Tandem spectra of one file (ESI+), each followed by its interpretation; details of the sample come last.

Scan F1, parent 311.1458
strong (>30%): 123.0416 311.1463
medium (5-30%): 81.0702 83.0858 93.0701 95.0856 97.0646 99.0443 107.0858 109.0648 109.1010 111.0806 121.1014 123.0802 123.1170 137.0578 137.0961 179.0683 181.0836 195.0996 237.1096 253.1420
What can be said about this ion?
Ion formula probably C14H24NaO6+. This scan alone may not settle the call. Confidence 0.65. RT 12.8 min.
Assigned peaks: 81.0702 C6H9+ | 83.0858 C6H11+ | 93.0701 C7H9+ | 95.0856 C7H11+ | 97.0646 C6H9O+ | 99.0443 C5H7O2+ | 107.0858 C8H11+ | 109.0648 C7H9O+ | 109.1010 C8H13+ | 111.0806 C7H11O+ | 121.1014 C9H13+ | 123.0416 C5H8NaO2+ | 123.0802 C8H11O+ | 123.1170 C9H15+ | 137.0578 C6H10NaO2+ | 137.0961 C9H13O+ | 179.0683 C8H12NaO3+ | 181.0836 C8H14NaO3+ | 195.0996 C9H16NaO3+ | 237.1096 C11H18NaO4+ | 253.1420 C12H22NaO4+ | 311.1463 C14H24NaO6+ precursor

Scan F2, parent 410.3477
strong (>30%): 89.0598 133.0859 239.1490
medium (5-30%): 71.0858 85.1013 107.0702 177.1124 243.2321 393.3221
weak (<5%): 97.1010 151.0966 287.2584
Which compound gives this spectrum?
[M+NH4]+ of C21H44O6; a weak lead is 2-[2-[2-[2-(2-undecoxyethoxy)ethoxy]ethoxy]ethoxy]ethanol, CCCCCCCCCCCOCCOCCOCCOCCOCCO or something close to it. Confidence 0.66. RT 12.9 min.
Possible structures for C21H44O6 [M+NH4]+ (probability): 0.66 2-[2-[2-[2-(2-undecoxyethoxy)ethoxy]ethoxy]ethoxy]ethanol, CCCCCCCCCCCOCCOCCOCCOCCOCCO | 0.05 CC(C)CCCCCCCCOCCOCCOCCOCCOCCO | 0.29 none of these
Assigned peaks: 71.0858 C5H11+ | 85.1013 C6H13+ | 97.1010 C7H13+ | 107.0702 C4H11O3+ | 151.0966 C6H15O4+ | 239.1490 C10H23O6+ | 393.3221 C21H45O6+

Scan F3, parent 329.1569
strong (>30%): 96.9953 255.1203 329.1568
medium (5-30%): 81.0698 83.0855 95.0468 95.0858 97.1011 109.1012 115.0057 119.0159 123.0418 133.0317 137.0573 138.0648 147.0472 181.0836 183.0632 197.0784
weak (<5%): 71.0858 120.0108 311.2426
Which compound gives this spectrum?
Ion formula probably C14H26NaO7+. Another ion of the same compound would help confirm this. Confidence 0.71. RT 13.0 min.
Assigned peaks: 71.0858 C5H11+ | 81.0698 C6H9+ | 83.0855 C6H11+ | 95.0468 C4H8NaO+ | 95.0858 C7H11+ | 97.1011 C7H13+ | 109.1012 C8H13+ | 123.0418 C5H8NaO2+ | 137.0573 C6H10NaO2+ | 181.0836 C8H14NaO3+ | 183.0632 C7H12NaO4+ | 197.0784 C8H14NaO4+ | 255.1203 C11H20NaO5+ | 329.1568 C14H26NaO7+ precursor

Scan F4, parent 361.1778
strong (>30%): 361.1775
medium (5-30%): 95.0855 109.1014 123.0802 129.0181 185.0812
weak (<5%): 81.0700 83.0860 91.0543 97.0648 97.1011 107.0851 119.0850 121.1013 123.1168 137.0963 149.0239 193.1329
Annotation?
Ion formula probably C19H30KO4+. Another ion of the same compound would help confirm this. Confidence 0.72. RT 13.1 min.
Assigned peaks: 81.0700 C6H9+ | 83.0860 C6H11+ | 91.0543 C7H7+ | 95.0855 C7H11+ | 97.0648 C6H9O+ | 97.1011 C7H13+ | 107.0851 C8H11+ | 109.1014 C8H13+ | 119.0850 C9H11+ | 121.1013 C9H13+ | 123.0802 C8H11O+ | 123.1168 C9H15+ | 129.0181 C5H5O4+ | 137.0963 C9H13O+ | 149.0239 C8H5O3+ | 185.0812 C9H13O4+ | 361.1775 C19H30KO4+ precursor

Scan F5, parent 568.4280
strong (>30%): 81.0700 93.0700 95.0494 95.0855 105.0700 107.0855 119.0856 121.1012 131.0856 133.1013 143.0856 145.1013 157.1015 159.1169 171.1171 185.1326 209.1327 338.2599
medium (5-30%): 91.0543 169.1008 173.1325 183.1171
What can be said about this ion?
Small ions: 173.1325 C13H17+, 171.1171 C13H15+, 169.1008 C13H13+, 159.1169 C12H15+, 157.1015 C12H13+, 145.1013 C11H13+, 143.0856 C11H11+, 133.1013 C10H13+, 131.0856 C10H11+, 121.1012 C9H13+, 119.0856 C9H11+, 107.0855 C8H11+, 105.0700 C8H9+, 95.0855 C7H11+, 95.0494 C6H7O+, 93.0700 C7H9+, 91.0543 C7H7+, 81.0700 C6H9+. Commonly read as 91.0543 (benzyl or tropylium), though other structures fit. Ranked ion formulas (unconfirmed): C36H59NO2P+ 0.21. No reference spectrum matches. RT 13.1 min.

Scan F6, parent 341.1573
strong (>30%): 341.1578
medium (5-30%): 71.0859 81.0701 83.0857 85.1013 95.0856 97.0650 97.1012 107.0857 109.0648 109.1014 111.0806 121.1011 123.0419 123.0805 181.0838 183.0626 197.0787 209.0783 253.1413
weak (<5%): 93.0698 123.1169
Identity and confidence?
Ion C15H26NaO7+, likely [M+Na]+ of C15H26O7; structure open. Confidence 0.74. RT 13.1 min.
Assigned peaks: 71.0859 C5H11+ | 81.0701 C6H9+ | 83.0857 C6H11+ | 85.1013 C6H13+ | 93.0698 C7H9+ | 95.0856 C7H11+ | 97.0650 C6H9O+ | 97.1012 C7H13+ | 107.0857 C8H11+ | 109.0648 C7H9O+ | 109.1014 C8H13+ | 111.0806 C7H11O+ | 121.1011 C9H13+ | 123.0419 C5H8NaO2+ | 123.0805 C8H11O+ | 123.1169 C9H15+ | 181.0838 C8H14NaO3+ | 183.0626 C7H12NaO4+ | 197.0787 C8H14NaO4+ | 209.0783 C9H14NaO4+ | 253.1413 C12H22NaO4+ | 341.1578 C15H26NaO7+ precursor

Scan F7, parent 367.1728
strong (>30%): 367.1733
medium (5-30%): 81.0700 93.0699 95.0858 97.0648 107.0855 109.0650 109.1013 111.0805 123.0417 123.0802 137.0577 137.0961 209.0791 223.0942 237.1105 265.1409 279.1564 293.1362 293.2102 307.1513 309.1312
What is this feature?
Ion C17H28NaO7+, likely [M+Na]+ of C17H28O7; structure open. Confidence 0.76. RT 13.1 min.
Assigned peaks: 81.0700 C6H9+ | 93.0699 C7H9+ | 95.0858 C7H11+ | 97.0648 C6H9O+ | 107.0855 C8H11+ | 109.0650 C7H9O+ | 109.1013 C8H13+ | 111.0805 C7H11O+ | 123.0417 C5H8NaO2+ | 123.0802 C8H11O+ | 137.0577 C6H10NaO2+ | 137.0961 C9H13O+ | 209.0791 C9H14NaO4+ | 223.0942 C10H16NaO4+ | 237.1105 C11H18NaO4+ | 265.1409 C13H22NaO4+ | 279.1564 C14H24NaO4+ | 293.1362 C14H22NaO5+ | 307.1513 C15H24NaO5+ | 309.1312 C14H22NaO6+ | 367.1733 C17H28NaO7+ precursor

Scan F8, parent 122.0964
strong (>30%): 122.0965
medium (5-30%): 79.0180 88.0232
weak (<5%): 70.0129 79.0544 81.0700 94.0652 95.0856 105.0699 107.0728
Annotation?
Ion formula probably C8H12N+. This spectrum alone may not be enough to confirm it. RT 13.1 min.

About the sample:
Instrument: Q Exactive
Study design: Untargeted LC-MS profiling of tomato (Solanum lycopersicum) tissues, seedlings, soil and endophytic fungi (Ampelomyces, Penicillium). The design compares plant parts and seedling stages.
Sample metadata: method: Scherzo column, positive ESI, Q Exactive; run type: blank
Dataset: Tomato Endophyte Positive Mode
Tags: Tomato, Endophyte
MassIVE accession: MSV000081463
